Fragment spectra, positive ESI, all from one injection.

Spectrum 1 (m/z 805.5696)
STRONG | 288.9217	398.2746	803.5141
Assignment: Ion formula probably C48H78NaO8+. Another ion of the same compound would help confirm this. Retention 455 s.

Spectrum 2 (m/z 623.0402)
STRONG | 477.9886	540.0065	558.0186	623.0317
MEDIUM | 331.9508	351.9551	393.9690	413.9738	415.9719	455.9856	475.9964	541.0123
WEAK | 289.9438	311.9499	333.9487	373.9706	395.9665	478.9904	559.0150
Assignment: Likely inorganic or metal-containing ion. This scan alone may not settle the call. Retention 477 s.

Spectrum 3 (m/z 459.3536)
STRONG | 165.0913 [C10H13O2+]
MEDIUM | 137.0958 [C9H13O+]	149.0967 [C10H13O+]	163.1142	166.0960	177.0915 [C11H13O2+]	191.1070 [C12H15O2+]	203.1070 [C13H15O2+]	205.1223 [C13H17O2+]	219.1381 [C14H19O2+]	441.3388 [C29H45O3+ (loss of H2O)]	457.3488
WEAK | 81.0699	93.0699	95.0866 [C7H11+]	107.0860	109.1020 [C8H13+]	119.0845	121.1041	123.0794	135.0803	137.1352	145.0979	149.1331	151.0728	177.1278	187.1114	189.0904 [C12H13O2+]	189.1282	204.1127	206.1247	217.1242	231.1403	337.2092	413.3442	414.3411
Assignment: Ion C29H47O4+, likely [M+H]+ of C29H46O4; structure open. Retention 484 s.
Candidates for C29H46O4 [M+H]+, with the chance of each: CC(=CCCC(C)CCCC(C)CCCC1(C)CCc2c(C)c(O)c(C)c(C)c2O1)C(=O)O (in silico) (0.13); Cc1c(C)c2c(c(C=O)c1O)CCC(C)(C(=O)CCC(C)CCCC(C)CCCC(C)C)O2 (0.10); something else (0.77)

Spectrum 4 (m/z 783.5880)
STRONG | 355.2635 [C24H35O2+]	356.2668	357.2779 [C24H37O2+]
MEDIUM | 337.2525 [C24H33O+]	358.2832
WEAK | 247.1728	373.2753 [C24H37O3+]	711.5303	712.5398	729.5408 [C48H73O5+ (loss of 3 H2O)]	780.5051	781.0014
Assignment: Ion formula probably C48H79O8+. Retention 493 s.
Candidates for C48H78O8 [M+H]+, with the chance of each: CC(CCC(=O)O)C1CCC2C3C(O)CC4CC(OC(=O)CCC(C)C5CCC6C7C(O)CC8CC(O)CCC8(C)C7CC(O)C56C)CCC4(C)C3CCC12C (0.25); CC(CCC(=O)OC(=O)CCC(C)C1CCC2C3C(O)CC4CC(O)CCC4(C)C3CC(O)C12C)C1CCC2C3C(O)CC4CC(O)CCC4(C)C3CCC12C (0.16); CC(CCC(=O)OC1CCC2(C)C(C1)CC(O)C1C2CC(O)C2(C)C(C(C)CCC(=O)O)CCC12)C1CCC2C3C(O)CC4CC(O)CCC4(C)C3CCC12C (0.12); CC(CCC(=O)OC1CCC2(C)C(C1)CC(O)C1C2CC(O)C2(C)C(C(C)CCC(=O)O)CCC12)C1CCC2C3CCC4CC(O)CCC4(C)C3CC(O)C12C (0.05); something else (0.42)

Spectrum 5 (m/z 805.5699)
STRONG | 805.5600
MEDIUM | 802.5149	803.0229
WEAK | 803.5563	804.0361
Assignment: Ion formula probably C48H78NaO8+. Another ion of the same compound would help confirm this. Retention 494 s.

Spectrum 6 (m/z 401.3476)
STRONG | 137.0599 [C8H9O2+]	177.0914 [C11H13O2+]
MEDIUM | 109.0645 [C7H9O+]	163.0752 [C10H11O2+]	191.1069 [C12H15O2+]
WEAK | 69.0699	91.0558	121.0646	135.0815	138.0636	149.0972	151.0761 [C9H11O2+]
Assignment: Ion formula probably C27H45O2+. This scan alone may not settle the call. Retention 502 s.
Candidates for C27H44O2 [M+H]+, with the chance of each: CC(=CCCC1(C)CCc2cc(O)cc(C)c2O1)CCCC(C)CCCC(C)C (0.25); something else (0.75)

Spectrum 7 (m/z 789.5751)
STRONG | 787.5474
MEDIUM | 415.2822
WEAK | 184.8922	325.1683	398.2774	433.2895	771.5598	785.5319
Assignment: Ion formula probably C48H78NaO7+. Another ion of the same compound would help confirm this. Retention 517 s.

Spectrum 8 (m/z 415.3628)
STRONG | 151.0757 [C9H11O2+]
MEDIUM | 123.0815 [C8H11O+]	152.0783	177.0906 [C11H13O2+]	191.1079 [C12H15O2+]
WEAK | 95.0880	105.0702	161.1349	165.0919 [C10H13O2+]	184.8887	205.1206 [C13H17O2+]	206.1257
Assignment: Ion formula probably C28H47O2+. Class: Prenol lipids. Retention 518 s.
Candidates for C28H46O2 [M+H]+, with the chance of each: CC(C)=CCCC(C)CCCC(C)CCCC1(C)CCc2cc(O)c(C)c(C)c2O1 (0.28); CC(C)=CCCC(C)CCCC(C)CCCC1(C)CCc2c(C)c(O)cc(C)c2O1 (0.13); something else (0.59)

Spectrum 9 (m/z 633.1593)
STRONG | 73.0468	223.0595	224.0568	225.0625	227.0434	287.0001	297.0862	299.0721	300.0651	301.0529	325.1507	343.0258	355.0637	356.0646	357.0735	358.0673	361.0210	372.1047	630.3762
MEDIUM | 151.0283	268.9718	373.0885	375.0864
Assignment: Likely siloxane background ion. This scan alone may not settle the call. Retention 541 s.

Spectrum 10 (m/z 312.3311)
STRONG | 88.0757 [C4H10NO+]	95.0866 [C7H11+]	97.0646 [C6H9O+]	102.0922 [C5H12NO+]	107.0852 [C8H11+]	114.0932	125.0958 [C8H13O+ (loss of C12H29N)]	184.8852	200.1996 [C12H26NO+ (loss of C8H16)]
MEDIUM | 86.0587 [C4H8NO+]
Assignment: Ion formula probably C20H42NO+. This scan alone may not settle the call. Retention 549 s.

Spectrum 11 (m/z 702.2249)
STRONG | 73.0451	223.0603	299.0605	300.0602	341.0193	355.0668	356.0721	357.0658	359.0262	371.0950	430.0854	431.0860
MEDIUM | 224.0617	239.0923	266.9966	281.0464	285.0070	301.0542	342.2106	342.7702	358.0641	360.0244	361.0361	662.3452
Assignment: Likely siloxane background ion. Retention 572 s.

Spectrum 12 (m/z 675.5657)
STRONG | 283.2606 [C18H35O2+]	357.2756 [C24H37O2+]	358.2789
MEDIUM | 147.1161 [C11H15+]	163.1460 [C12H19+]	181.1233 [C11H17O2+]	221.1495	247.1659 [C16H23O2+]	247.2389 [C18H31+]	284.8218	311.2705 [C23H35+]	321.2581	338.3447	339.2695 [C24H35O+]	340.3552
WEAK | 80.9436	83.0857	109.1008 [C8H13+]	118.9605	139.1084	171.1366 [C10H19O2+]	175.1443	177.1591	191.1779	257.2121	261.1818 [C17H25O2+]	266.2502	275.2007	310.3220	339.3412	340.2537	359.2866	387.0099
Assignment: Ion formula probably C42H75O6+. This scan alone may not settle the call. Retention 588 s.

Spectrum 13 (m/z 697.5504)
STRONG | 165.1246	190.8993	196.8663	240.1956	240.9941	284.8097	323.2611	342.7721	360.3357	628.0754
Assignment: Likely inorganic or metal-containing ion. This scan alone may not settle the call. Retention 588 s.

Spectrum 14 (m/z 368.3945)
STRONG | 69.0698 [C5H9+]	71.0494 [C4H7O+]	88.0755 [C4H10NO+]	97.1000 [C7H13+]	102.0908 [C5H12NO+]	116.1058 [C6H14NO+]	139.1123 [C9H15O+]	144.1387 [C8H18NO+]	284.2937 [C18H38NO+ (loss of C6H12)]	308.0869
Assignment: Ion formula probably C24H50NO+. This scan alone may not settle the call. Retention 625 s.

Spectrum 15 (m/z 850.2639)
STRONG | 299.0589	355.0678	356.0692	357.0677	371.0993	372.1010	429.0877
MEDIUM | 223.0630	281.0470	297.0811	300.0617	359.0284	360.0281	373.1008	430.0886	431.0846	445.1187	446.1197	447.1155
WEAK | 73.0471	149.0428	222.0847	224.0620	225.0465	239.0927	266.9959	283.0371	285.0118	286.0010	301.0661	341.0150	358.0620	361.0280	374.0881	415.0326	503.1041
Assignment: Likely siloxane background ion. Retention 626 s.

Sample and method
Species: Homo sapiens
Mass spectrometer: maXis
Preparation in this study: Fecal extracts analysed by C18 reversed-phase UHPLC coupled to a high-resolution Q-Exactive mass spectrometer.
Material: feces
Clinical group: Crohn's disease
Project: IBD Severity Part 2 Human Samples
